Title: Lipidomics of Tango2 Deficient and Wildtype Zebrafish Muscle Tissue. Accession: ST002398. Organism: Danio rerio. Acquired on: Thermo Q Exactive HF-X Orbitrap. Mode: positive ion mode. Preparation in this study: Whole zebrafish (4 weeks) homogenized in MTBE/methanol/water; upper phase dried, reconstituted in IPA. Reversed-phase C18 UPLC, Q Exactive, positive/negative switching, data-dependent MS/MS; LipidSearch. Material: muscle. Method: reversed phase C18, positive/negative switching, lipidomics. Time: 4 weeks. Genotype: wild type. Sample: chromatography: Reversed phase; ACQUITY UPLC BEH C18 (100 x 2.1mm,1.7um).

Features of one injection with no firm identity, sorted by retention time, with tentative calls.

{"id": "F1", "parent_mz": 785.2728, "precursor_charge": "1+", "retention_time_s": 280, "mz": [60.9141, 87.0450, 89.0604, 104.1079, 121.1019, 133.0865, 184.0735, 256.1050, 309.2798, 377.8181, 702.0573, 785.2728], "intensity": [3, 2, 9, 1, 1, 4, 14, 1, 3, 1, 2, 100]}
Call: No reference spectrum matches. No formula scored well. Fragments with one fitting formula: 133.0865 C6H13O3+, 121.1019 C9H13+, 104.1079 C5H14NO+, 89.0604 C4H9O2+, 87.0450 C4H7O2+. Commonly read as 133.0865 (polyethylene glycol unit), 89.0604 (polyethylene glycol unit), though other structures fit.

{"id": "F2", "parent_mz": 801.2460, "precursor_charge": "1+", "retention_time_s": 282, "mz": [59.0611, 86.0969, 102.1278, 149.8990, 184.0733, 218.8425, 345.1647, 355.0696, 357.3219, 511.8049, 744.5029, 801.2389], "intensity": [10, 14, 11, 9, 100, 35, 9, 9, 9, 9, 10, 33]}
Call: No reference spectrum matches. No formula scored well. Fragments with one fitting formula: 102.1278 C6H16N+, 86.0969 C5H12N+, 59.0611 C2H7N2+.

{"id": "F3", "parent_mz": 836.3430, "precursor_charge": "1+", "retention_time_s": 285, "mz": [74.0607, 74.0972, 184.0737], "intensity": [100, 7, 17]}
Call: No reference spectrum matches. No formula scored well. Fragments with one fitting formula: 74.0972 C4H12N+, 74.0607 C3H8NO+.

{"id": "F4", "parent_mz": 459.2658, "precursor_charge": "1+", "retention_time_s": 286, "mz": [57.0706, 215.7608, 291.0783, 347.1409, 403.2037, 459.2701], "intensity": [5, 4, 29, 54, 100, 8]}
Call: Tentative composition C27H40O4P+. Estimated probability 0.54.
Annotated peaks: 57.0706: C4H9+ | 291.0783: C15H16O4P+ | 347.1409: C19H24O4P+ | 403.2037: C23H32O4P+ loss of C4H8 | 459.2701: C27H40O4P+ precursor

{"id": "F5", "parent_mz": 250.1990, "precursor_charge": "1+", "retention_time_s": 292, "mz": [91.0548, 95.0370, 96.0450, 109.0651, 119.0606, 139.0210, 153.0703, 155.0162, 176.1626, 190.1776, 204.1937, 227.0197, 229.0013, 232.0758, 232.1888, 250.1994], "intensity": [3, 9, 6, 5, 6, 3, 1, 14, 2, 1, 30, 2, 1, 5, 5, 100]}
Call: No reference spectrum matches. No formula scored well. Mass differences fit CH2O2 to 204.1937. The spectrum may be mixed.

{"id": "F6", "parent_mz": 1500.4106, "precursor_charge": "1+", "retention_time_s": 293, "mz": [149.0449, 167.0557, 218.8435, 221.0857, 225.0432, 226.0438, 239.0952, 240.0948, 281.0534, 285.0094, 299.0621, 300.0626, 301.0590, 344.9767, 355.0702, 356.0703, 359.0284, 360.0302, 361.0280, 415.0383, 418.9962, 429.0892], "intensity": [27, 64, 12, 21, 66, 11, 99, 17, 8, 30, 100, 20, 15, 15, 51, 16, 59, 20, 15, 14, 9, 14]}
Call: Reads as siloxane background ion. Estimated probability 0.95.

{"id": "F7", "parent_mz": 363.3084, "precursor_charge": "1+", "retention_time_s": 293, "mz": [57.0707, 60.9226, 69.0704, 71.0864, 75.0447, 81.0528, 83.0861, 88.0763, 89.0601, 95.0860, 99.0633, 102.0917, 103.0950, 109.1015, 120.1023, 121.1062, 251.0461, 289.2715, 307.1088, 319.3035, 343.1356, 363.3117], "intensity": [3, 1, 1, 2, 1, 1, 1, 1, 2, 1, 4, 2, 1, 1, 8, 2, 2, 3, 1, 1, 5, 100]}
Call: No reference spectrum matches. No formula scored well. Fragments with one fitting formula: 120.1023 C5H14NO2+, 109.1015 C8H13+, 102.0917 C5H12NO+, 95.0860 C7H11+, 89.0601 C4H9O2+, 88.0763 C4H10NO+, 83.0861 C6H11+, 75.0447 C3H7O2+, 71.0864 C5H11+, 69.0704 C5H9+, 57.0707 C4H9+. Commonly read as 89.0601 (polyethylene glycol unit), though other structures fit.

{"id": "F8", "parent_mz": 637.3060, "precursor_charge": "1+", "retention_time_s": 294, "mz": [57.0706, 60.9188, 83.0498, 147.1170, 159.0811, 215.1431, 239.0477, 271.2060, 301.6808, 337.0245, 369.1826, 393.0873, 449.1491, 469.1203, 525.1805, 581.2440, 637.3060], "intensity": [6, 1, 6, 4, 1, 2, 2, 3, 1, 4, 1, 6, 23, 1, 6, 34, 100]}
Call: Likely formula C33H50O8P2 ([M+H]+, ion C33H51O8P2+). Estimated probability 0.74.
Annotated peaks: 57.0706: C4H9+ | 83.0498: C5H7O+ | 147.1170: C11H15+ | 215.1431: C15H19O+ | 239.0477: C11H12O4P+ | 271.2060: C19H27O+ | 337.0245: C11H15O8P2+ | 393.0873: C15H23O8P2+ | 449.1491: C19H31O8P2+ | 525.1805: C25H35O8P2+ | 581.2440: C29H43O8P2+ loss of C4H8 | 637.3060: C33H51O8P2+ precursor
Chance of each structure for C33H50O8P2 [M+H]+: CC(C)(C)c1ccc(OP2(=O)OCC3(CO2)COP(=O)(Oc2ccc(C(C)(C)C)cc2C(C)(C)C)OC3)c(C(C)(C)C)c1: 0.43 | none of these: 0.57

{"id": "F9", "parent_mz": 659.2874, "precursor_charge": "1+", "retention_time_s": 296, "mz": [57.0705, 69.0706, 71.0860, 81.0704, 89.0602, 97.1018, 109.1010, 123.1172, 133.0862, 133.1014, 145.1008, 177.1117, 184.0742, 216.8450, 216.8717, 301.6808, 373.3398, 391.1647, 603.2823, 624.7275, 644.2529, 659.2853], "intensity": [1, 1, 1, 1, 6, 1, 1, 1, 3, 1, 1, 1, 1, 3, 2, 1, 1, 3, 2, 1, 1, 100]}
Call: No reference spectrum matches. No formula scored well. Fragments with one fitting formula: 133.1014 C10H13+, 123.1172 C9H15+, 109.1010 C8H13+, 97.1018 C7H13+, 89.0602 C4H9O2+, 81.0704 C6H9+, 71.0860 C5H11+, 69.0706 C5H9+, 57.0705 C4H9+. Commonly read as 89.0602 (polyethylene glycol unit), though other structures fit.

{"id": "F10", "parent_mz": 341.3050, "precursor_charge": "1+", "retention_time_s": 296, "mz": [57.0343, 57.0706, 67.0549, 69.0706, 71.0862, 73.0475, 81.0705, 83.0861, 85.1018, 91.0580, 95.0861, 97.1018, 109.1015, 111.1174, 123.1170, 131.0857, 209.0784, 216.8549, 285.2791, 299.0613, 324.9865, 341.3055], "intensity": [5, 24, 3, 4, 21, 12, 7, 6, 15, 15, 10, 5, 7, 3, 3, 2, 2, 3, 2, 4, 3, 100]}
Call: Probably MG 18:0, C21H42O4, as [M+H-H2O]+. Estimated probability 0.84.
Annotated peaks: 57.0343: C3H5O+ | 57.0706: C4H9+ | 67.0549: C5H7+ | 69.0706: C5H9+ | 71.0862: C5H11+ | 81.0705: C6H9+ | 83.0861: C6H11+ | 85.1018: C6H13+ | 95.0861: C7H11+ | 97.1018: C7H13+ | 109.1015: C8H13+ | 111.1174: C8H15+ | 123.1170: C9H15+ | 131.0857: C10H11+ | 285.2791: C18H37O2+ loss of C3H4O | 341.3055: C21H41O3+ precursor

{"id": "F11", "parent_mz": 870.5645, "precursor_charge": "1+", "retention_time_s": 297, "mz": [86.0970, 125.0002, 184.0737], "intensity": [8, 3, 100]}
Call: Tentatively the lipid PC 42:10;O (C50H80NO9P, [M+H]+). Estimated probability 0.60.
Annotated peaks: 86.0970: C5H12N+ | 184.0737: C5H15NO4P+

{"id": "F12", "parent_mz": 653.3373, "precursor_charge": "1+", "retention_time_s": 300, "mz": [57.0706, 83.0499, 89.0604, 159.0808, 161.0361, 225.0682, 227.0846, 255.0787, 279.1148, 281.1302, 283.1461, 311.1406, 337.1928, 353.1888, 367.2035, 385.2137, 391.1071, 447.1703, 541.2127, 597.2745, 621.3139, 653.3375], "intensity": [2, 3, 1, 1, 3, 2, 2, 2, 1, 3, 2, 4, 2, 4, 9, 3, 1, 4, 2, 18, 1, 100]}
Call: Tentative composition C34H55O8P2+. Estimated probability 0.54.
Annotated peaks: 57.0706: C4H9+ | 83.0499: C5H7O+ | 159.0808: C11H11O+ | 161.0361: C6H10O3P+ | 225.0682: C11H14O3P+ | 227.0846: C11H16O3P+ | 255.0787: C12H16O4P+ | 279.1148: C15H20O3P+ | 281.1302: C15H22O3P+ | 283.1461: C15H24O3P+ | 311.1406: C16H24O4P+ | 337.1928: C19H30O3P+ | 353.1888: C19H30O4P+ | 367.2035: C20H32O4P+ | 385.2137: C20H34O5P+ | 391.1071: C16H25O7P2+ | 447.1703: C20H33O7P2+ | 541.2127: C26H39O8P2+ | 597.2745: C30H47O8P2+ loss of C4H8 | 621.3139: C33H51O7P2+ loss of CH4O | 653.3375: C34H55O8P2+ precursor

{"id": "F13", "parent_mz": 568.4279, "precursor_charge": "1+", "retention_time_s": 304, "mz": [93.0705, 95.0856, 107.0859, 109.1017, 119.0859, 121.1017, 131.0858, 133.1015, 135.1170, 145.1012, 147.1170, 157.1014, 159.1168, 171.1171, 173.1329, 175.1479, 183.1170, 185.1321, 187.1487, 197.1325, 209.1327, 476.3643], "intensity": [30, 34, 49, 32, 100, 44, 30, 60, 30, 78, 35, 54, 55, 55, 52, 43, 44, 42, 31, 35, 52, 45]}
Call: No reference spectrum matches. No formula scored well. Fragments with one fitting formula: 173.1329 C13H17+, 171.1171 C13H15+, 159.1168 C12H15+, 157.1014 C12H13+, 147.1170 C11H15+, 145.1012 C11H13+, 135.1170 C10H15+, 133.1015 C10H13+, 131.0858 C10H11+, 121.1017 C9H13+, 119.0859 C9H11+, 109.1017 C8H13+, 107.0859 C8H11+, 95.0856 C7H11+, 93.0705 C7H9+.

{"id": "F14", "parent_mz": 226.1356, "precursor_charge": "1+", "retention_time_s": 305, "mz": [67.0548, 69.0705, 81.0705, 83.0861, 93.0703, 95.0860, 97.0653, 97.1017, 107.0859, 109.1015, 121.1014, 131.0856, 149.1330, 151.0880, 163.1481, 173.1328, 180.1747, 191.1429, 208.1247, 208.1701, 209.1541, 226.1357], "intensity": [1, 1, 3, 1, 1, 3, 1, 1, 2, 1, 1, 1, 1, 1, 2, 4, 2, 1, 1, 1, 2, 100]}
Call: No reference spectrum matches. Ranked ion formulas (unconfirmed): C13H21ClN+, score 0.31. Mass differences fit H2O to 208.1247. Fragments with one fitting formula: 173.1328 C13H17+, 163.1481 C12H19+, 149.1330 C11H17+, 131.0856 C10H11+, 121.1014 C9H13+, 109.1015 C8H13+, 107.0859 C8H11+, 97.1017 C7H13+, 95.0860 C7H11+, 93.0703 C7H9+, 83.0861 C6H11+, 81.0705 C6H9+, 69.0705 C5H9+, 67.0548 C5H7+.

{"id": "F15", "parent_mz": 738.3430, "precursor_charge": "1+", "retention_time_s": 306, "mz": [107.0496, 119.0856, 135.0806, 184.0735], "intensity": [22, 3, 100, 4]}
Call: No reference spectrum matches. Ranked ion formulas (unconfirmed): C47H48NO7+, score 0.45. Fragments with one fitting formula: 107.0496 C7H7O+.
